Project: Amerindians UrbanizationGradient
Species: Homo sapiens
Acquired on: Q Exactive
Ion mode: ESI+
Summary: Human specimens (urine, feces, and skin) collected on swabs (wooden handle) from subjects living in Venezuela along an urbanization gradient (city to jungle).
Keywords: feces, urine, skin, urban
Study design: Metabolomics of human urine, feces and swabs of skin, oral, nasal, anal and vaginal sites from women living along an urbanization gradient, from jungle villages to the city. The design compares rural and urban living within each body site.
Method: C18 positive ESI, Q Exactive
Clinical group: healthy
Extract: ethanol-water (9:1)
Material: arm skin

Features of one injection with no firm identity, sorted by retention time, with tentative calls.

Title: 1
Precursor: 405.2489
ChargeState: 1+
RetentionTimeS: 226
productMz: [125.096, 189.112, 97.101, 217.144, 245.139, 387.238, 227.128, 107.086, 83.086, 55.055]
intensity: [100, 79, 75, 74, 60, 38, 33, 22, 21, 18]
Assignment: Neutral losses: H2O to 387.238. Assigned ions: 217.144 C11H21O4+, 189.112 C9H17O4+, 97.101 C7H13+. Best ion formula, uncertain: C20H37O8+.

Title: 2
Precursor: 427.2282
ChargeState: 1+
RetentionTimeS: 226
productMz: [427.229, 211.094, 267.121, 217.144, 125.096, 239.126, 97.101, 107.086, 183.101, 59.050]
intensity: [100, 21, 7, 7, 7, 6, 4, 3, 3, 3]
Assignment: Fragments: 267.121 C12H20NaO5+, 211.094 C9H16NaO4+. Best ion formula, uncertain: C20H36NaO8+.

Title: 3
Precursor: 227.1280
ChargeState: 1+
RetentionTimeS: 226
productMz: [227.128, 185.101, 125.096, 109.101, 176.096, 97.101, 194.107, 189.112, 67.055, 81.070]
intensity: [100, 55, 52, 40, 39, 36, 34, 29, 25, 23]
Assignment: Neutral losses: C6H10O4 to 81.070. Peaks explained: 189.112 C9H17O4+, 109.101 C8H13+, 97.101 C7H13+, 67.055 C5H7+. Composition C12H19O4+; not identified further. Possibly formed in the source. Estimated probability 0.99.

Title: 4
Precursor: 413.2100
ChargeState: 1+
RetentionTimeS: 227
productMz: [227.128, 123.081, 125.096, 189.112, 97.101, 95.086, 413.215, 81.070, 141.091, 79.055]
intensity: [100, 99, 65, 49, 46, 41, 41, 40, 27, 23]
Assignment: Small ions: 97.101 C7H13+, 95.086 C7H11+, 81.070 C6H9+.

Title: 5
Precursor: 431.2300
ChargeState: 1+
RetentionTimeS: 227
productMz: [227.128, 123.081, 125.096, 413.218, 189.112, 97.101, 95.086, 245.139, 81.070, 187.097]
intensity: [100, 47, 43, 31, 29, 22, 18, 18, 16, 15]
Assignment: Assigned ions: 413.218 C21H33O8+, 227.128 C12H19O4+, 189.112 C9H17O4+, 97.101 C7H13+. Best ion formula, uncertain: C21H35O9+.

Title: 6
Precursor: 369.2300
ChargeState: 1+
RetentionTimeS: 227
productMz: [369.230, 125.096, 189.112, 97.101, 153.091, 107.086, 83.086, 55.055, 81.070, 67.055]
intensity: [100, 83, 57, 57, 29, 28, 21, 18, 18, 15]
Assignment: Small ions: 107.086 C8H11+, 97.101 C7H13+, 83.086 C6H11+.

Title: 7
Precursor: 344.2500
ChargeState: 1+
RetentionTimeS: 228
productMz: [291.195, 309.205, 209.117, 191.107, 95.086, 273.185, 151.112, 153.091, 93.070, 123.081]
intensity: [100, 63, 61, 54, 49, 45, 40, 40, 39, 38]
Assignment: Small ions: 95.086 C7H11+, 93.070 C7H9+.

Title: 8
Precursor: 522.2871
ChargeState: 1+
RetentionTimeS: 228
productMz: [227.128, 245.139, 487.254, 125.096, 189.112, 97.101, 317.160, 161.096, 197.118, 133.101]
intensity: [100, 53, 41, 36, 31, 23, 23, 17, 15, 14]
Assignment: Small ions: 97.101 C7H13+.
